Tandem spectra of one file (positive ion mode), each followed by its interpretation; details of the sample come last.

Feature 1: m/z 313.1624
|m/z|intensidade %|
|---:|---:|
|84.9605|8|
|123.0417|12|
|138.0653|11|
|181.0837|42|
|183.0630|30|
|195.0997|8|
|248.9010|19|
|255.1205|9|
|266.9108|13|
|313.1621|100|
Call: Likely formula C14H26O6 ([M+Na]+, ion C14H26NaO6+). (p = 0.72). RT 4.2 min.
Fragment ions: 123.0417 C5H8NaO2+ | 181.0837 C8H14NaO3+ | 183.0630 C7H12NaO4+ | 195.0997 C9H16NaO3+ | 255.1205 C11H20NaO5+ (loss of C3H6O) | 313.1621 precursor

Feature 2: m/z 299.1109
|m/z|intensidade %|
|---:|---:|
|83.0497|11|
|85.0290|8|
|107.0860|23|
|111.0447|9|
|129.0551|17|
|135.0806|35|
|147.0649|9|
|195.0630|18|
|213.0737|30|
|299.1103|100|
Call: Likely formula C12H20O7 ([M+Na]+, ion C12H20NaO7+). (p = 0.78). RT 4.3 min.
Chance of each structure for C12H20O7 [M+Na]+: 3R-[3R-(3R-Hydroxybutyryloxy)-butyryloxy)buteric acid, CC(O)CC(=O)OC(C)CC(=O)OC(C)CC(=O)O 49% | something else 51%
Fragment ions: 83.0497 C5H7O+ | 85.0290 C4H5O2+ | 107.0860 C8H11+ | 111.0447 C6H7O2+ | 129.0551 C6H9O3+ | 135.0806 C9H11O+ | 147.0649 C6H11O4+ | 195.0630 C8H12NaO4+ | 213.0737 C8H14NaO5+ (loss of C4H6O2) | 299.1103 precursor

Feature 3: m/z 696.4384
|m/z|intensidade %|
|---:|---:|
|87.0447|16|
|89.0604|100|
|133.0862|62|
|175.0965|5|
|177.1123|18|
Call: Likely HO-PEG15-OH, OCCOCCOCCOCCOCCOCCOCCOCCOCCOCCOCCOCCOCCOCCOCCO (C30H62O16, [M+NH4]+). Class: Organooxygen compounds. (p = 0.89). RT 4.4 min.
Chance of each structure for C30H62O16 [M+NH4]+: HO-PEG15-OH, OCCOCCOCCOCCOCCOCCOCCOCCOCCOCCOCCOCCOCCOCCOCCO 89% | something else 11%
Fragment ions: 87.0447 C4H7O2+ | 89.0604 C4H9O2+ | 133.0862 C6H13O3+ | 175.0965 C8H15O4+ | 177.1123 C8H17O4+

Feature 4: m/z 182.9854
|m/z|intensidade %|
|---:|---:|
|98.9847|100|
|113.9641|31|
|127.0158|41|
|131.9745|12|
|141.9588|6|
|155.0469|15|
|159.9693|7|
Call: Likely inorganic or metal-containing ion. (p = 0.80). RT 4.4 min.

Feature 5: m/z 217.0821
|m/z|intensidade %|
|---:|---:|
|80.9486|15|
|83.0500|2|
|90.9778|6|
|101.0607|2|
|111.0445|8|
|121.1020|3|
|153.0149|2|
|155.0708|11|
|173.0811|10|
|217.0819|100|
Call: Best ion formula, uncertain: C8H13N2O5+. The call may need more than this one scan. RT 4.4 min.

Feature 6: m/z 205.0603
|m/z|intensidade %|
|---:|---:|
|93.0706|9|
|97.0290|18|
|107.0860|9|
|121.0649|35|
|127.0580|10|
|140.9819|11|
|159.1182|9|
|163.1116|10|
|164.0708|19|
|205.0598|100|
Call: The ion is C6H15NaO4P+. Another ion of the same compound would help confirm this. RT 4.4 min.

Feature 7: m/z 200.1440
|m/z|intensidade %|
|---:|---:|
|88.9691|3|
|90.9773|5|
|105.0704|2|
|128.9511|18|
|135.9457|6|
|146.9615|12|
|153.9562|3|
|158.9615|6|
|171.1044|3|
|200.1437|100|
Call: Likely inorganic or metal-containing ion. (p = 0.80). RT 4.5 min.

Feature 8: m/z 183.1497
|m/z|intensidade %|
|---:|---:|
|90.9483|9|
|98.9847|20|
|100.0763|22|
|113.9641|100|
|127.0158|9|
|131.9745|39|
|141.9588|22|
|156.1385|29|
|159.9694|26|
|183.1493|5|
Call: The ion is C10H19N2O+. A better scan would help confirm this. Some main peaks are unassigned, so the spectrum may be mixed. RT 4.5 min.

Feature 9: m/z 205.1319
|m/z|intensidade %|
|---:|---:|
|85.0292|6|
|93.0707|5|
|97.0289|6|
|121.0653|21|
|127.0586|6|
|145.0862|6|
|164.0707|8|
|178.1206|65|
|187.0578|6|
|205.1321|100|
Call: The ion is C10H18N2NaO+. A better scan would help confirm this. (p = 0.92). RT 4.6 min.
Fragment ions: 93.0707 C7H9+ | 121.0653 C8H9O+ (loss of C2H9N2Na) | 178.1206 C9H17NNaO+ (loss of HCN) | 205.1321 precursor

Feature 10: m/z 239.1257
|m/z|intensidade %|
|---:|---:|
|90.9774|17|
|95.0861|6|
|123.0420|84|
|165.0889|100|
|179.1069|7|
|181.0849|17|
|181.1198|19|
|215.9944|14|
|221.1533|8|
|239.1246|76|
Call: Likely formula C11H20O4 ([M+Na]+, ion C11H20NaO4+). (p = 0.80). RT 4.6 min.
Fragment ions: 95.0861 C7H11+ | 123.0420 C5H8NaO2+ | 165.0889 C8H14NaO2+ (loss of C3H6O2) | 179.1069 C11H15O2+ (loss of H5NaO2) | 181.0849 C8H14NaO3+ (loss of C3H6O) | 181.1198 C9H18NaO2+ (loss of C2H2O2) | 239.1246 precursor

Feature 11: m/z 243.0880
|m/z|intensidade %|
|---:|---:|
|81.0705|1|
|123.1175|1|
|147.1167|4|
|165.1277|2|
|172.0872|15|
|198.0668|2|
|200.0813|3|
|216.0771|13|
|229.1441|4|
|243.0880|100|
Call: Tentatively lumichrome, Cc1cc2nc3[nH]c(=O)[nH]c(=O)c3nc2cc1C (C12H10N4O2, [M+H]+). Class: Pteridines and derivatives. (p = 0.55). RT 4.6 min.
Chance of each structure for C12H10N4O2 [M+H]+: lumichrome, Cc1cc2nc3[nH]c(=O)[nH]c(=O)c3nc2cc1C 55% | 8,9-dimethyl-1H-pyrimido[5,4-c]cinnoline-2,4-dione, Cc1cc2nnc3c(=O)[nH]c(=O)[nH]c3c2cc1C 3% | something else 42%
Fragment ions: 172.0872 C10H10N3+ (loss of C2HNO2) | 198.0668 C11H8N3O+ (loss of CH3NO) | 216.0771 C11H10N3O2+ (loss of HCN) | 243.0880 precursor

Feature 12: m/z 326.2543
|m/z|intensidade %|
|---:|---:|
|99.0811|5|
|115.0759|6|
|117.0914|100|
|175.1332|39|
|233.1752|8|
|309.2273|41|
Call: Tentatively PPG (5), CC(O)COC(C)COC(C)COC(C)COC(C)CO or a related isomer (C15H32O6, [M+NH4]+). Class: Organooxygen compounds. (p = 0.57). RT 4.7 min.
Chance of each structure for C15H32O6 [M+NH4]+: PPG (5), CC(O)COC(C)COC(C)COC(C)COC(C)CO 33% | OCCCOCCCOCCCOCCCOCCCO 22% | CC(O)COCC(C)OCC(C)OCC(C)OCC(C)O (in silico) 6% | CC(O)COC(C)COCC(C)OCC(C)OCC(C)O 4% | CC(O)COCC(C)OC(C)COCC(C)OC(C)CO 3% | something else 32%
Fragment ions: 99.0811 C6H11O+ | 115.0759 C6H11O2+ | 117.0914 C6H13O2+ | 175.1332 C9H19O3+ | 233.1752 C12H25O4+ (loss of C3H11NO2) | 309.2273 C15H33O6+ (loss of NH3)

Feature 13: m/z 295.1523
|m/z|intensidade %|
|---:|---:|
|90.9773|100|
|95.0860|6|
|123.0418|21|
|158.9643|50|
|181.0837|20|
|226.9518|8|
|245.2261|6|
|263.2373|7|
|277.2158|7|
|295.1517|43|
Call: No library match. No confident formula. Fragments with one fitting formula: 95.0860 C7H11+. RT 4.7 min.

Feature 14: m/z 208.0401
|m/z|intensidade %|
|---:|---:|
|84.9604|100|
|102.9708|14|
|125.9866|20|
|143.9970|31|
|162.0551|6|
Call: Likely calcium adduct ion: CaC7H10N3O2+. (p = 0.80). RT 4.7 min.

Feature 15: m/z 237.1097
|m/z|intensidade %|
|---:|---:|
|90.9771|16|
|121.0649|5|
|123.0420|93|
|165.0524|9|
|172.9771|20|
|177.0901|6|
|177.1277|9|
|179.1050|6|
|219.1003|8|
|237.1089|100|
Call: Best ion formula, uncertain: C11H18NaO4+. The call may need more than this one scan. (p = 0.69). RT 4.7 min.
Fragment ions: 121.0649 C8H9O+ | 123.0420 C5H8NaO2+ | 165.0524 C7H10NaO3+ (loss of C4H8O) | 177.0901 C9H14NaO2+ (loss of C2H4O2) | 179.1050 C9H16NaO2+ (loss of C2H2O2) | 219.1003 C11H16NaO3+ (loss of H2O) | 237.1089 precursor

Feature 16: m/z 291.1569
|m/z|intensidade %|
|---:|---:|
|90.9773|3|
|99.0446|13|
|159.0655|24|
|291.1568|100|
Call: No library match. Candidate ion formulas, none certain: C15H24NaO4+ (score 0.11, explains 62%). Fragments with one fitting formula: 159.0655 C7H11O4+, 99.0446 C5H7O2+. RT 5.0 min.

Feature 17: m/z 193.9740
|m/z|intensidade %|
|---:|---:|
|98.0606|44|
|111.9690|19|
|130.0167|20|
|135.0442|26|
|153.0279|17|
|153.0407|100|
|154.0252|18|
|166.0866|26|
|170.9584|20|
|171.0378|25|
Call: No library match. No confident formula. RT 5.0 min.

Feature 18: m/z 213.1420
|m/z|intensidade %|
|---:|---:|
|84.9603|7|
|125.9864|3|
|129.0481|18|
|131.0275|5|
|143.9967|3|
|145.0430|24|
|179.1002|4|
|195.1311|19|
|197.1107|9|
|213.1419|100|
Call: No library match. No confident formula. Mass differences fit H2O to 195.1311. RT 5.0 min.

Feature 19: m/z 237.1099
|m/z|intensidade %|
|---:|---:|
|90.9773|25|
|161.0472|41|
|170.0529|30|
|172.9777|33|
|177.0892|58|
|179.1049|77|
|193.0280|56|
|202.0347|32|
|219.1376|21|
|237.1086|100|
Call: Best ion formula, uncertain: C11H18NaO4+. A better scan would help confirm this. RT 5.1 min.

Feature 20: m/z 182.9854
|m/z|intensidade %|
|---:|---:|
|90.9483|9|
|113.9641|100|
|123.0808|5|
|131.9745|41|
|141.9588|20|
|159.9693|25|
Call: Likely inorganic or metal-containing ion. (p = 0.80). RT 5.1 min.

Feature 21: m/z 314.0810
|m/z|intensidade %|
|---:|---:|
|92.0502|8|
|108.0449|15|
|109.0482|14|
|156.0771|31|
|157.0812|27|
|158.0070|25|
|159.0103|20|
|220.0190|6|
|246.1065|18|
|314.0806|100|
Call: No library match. No confident formula. Fragments with one fitting formula: 156.0771 C6H10N3O2+, 108.0449 C6H6NO+, 92.0502 C6H6N+. RT 5.1 min.

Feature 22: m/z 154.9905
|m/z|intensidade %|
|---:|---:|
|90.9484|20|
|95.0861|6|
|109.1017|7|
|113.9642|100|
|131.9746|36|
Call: Likely iron adduct ion: FeC4H7N2O+. (p = 0.92). RT 5.3 min.

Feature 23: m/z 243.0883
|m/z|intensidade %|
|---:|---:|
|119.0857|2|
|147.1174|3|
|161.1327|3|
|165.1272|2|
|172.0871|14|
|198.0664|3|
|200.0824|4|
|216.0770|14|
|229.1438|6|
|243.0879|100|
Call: Tentatively lumichrome, Cc1cc2nc3[nH]c(=O)[nH]c(=O)c3nc2cc1C (C12H10N4O2, [M+H]+). Class: Pteridines and derivatives. (p = 0.55). RT 5.4 min.
Chance of each structure for C12H10N4O2 [M+H]+: lumichrome, Cc1cc2nc3[nH]c(=O)[nH]c(=O)c3nc2cc1C 55% | 8,9-dimethyl-1H-pyrimido[5,4-c]cinnoline-2,4-dione, Cc1cc2nnc3c(=O)[nH]c(=O)[nH]c3c2cc1C 3% | something else 42%
Fragment ions: 119.0857 C9H11+ | 172.0871 C10H10N3+ (loss of C2HNO2) | 198.0664 C11H8N3O+ (loss of CH3NO) | 200.0824 C11H10N3O+ (loss of HNCO) | 216.0770 C11H10N3O2+ (loss of HCN) | 243.0879 precursor

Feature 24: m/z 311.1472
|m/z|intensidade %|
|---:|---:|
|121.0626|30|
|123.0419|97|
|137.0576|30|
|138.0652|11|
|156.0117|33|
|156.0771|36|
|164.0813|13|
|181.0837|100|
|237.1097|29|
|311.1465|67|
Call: Best ion formula, uncertain: C14H24NaO6+. The call may need more than this one scan. (p = 0.69). RT 5.4 min.
Fragment ions: 121.0626 C6H10NaO+ | 123.0419 C5H8NaO2+ | 137.0576 C6H10NaO2+ | 181.0837 C8H14NaO3+ | 237.1097 C11H18NaO4+ (loss of C3H6O2) | 311.1465 precursor

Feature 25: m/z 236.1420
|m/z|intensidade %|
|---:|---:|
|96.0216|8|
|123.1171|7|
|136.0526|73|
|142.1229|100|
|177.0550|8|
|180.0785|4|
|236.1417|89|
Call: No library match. No confident formula. Fragments with one fitting formula: 142.1229 C8H16NO+. RT 5.4 min.

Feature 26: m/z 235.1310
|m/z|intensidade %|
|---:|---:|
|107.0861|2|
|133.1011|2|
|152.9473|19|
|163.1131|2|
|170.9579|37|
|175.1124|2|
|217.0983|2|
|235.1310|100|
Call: The ion is C12H20NaO3+. Another ion of the same compound would help confirm this. RT 5.4 min.

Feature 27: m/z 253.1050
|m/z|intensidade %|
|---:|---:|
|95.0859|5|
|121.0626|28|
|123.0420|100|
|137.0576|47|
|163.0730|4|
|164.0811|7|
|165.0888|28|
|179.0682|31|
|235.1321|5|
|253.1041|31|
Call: Best ion formula, uncertain: C11H18NaO5+. (p = 0.64). RT 5.5 min.
Fragment ions: 95.0859 C7H11+ | 121.0626 C6H10NaO+ | 123.0420 C5H8NaO2+ | 137.0576 C6H10NaO2+ | 163.0730 C8H12NaO2+ (loss of C3H6O3) | 165.0888 C8H14NaO2+ (loss of C3H4O3) | 179.0682 C8H12NaO3+ (loss of C3H6O2) | 253.1041 precursor

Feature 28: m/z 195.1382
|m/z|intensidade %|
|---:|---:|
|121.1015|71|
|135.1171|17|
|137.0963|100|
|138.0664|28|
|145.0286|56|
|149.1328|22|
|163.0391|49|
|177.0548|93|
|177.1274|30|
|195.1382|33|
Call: The ion is C12H19O2+. A better scan would help confirm this. (p = 0.98). RT 5.5 min.
Fragment ions: 121.1015 C9H13+ (loss of C3H6O2) | 135.1171 C10H15+ (loss of C2H4O2) | 137.0963 C9H13O+ (loss of C3H6O) | 149.1328 C11H17+ (loss of CH2O2) | 177.1274 C12H17O+ (loss of H2O) | 195.1382 precursor

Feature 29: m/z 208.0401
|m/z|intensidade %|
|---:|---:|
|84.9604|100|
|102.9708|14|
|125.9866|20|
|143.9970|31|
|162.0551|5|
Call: Likely calcium adduct ion: CaC7H10N3O2+. (p = 0.80). RT 5.6 min.

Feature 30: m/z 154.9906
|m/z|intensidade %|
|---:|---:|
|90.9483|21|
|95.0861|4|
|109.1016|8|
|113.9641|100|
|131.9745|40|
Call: Likely iron adduct ion: FeC4H7N2O+. (p = 0.92). RT 5.7 min.

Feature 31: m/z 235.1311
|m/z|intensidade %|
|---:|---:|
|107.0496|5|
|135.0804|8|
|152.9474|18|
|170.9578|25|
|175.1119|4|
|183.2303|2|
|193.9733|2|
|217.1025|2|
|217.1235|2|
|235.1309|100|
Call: The ion is C12H20NaO3+. Another ion of the same compound would help confirm this. RT 5.8 min.

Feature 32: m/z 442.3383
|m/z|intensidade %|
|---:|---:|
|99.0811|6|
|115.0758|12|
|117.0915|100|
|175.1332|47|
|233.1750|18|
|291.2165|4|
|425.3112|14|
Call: Likely PPG (7), CC(O)COC(C)COC(C)COC(C)COC(C)COC(C)COC(C)CO (C21H44O8, [M+NH4]+). Class: Organooxygen compounds. (p = 0.76). RT 6.0 min.
Chance of each structure for C21H44O8 [M+NH4]+: PPG (7), CC(O)COC(C)COC(C)COC(C)COC(C)COC(C)COC(C)CO 76% | CC(O)COCC(C)OCC(C)OCC(C)OCC(C)OCC(C)OCC(C)O 4% | something else 20%
Fragment ions: 99.0811 C6H11O+ | 115.0758 C6H11O2+ | 117.0915 C6H13O2+ | 175.1332 C9H19O3+ | 233.1750 C12H25O4+ | 425.3112 C21H45O8+ (loss of NH3)

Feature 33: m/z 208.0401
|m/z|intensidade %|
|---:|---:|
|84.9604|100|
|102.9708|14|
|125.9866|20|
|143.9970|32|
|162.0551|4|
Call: Likely calcium adduct ion: CaC7H10N3O2+. (p = 0.80). RT 6.0 min.

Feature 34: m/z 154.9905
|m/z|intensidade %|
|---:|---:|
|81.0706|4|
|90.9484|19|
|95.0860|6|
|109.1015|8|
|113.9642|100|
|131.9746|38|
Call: Likely iron adduct ion: FeC4H7N2O+. (p = 0.92). RT 6.1 min.

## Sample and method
Organism or sample type: Mus musculus
Instrument: Q Exactive
Study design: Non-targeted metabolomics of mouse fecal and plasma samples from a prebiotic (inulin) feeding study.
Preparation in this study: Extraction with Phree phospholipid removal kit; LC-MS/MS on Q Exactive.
Sample: treatment: inulin prebiotic; extract: Phree phospholipid removal kit
Project: Plasma and Fecal Samples
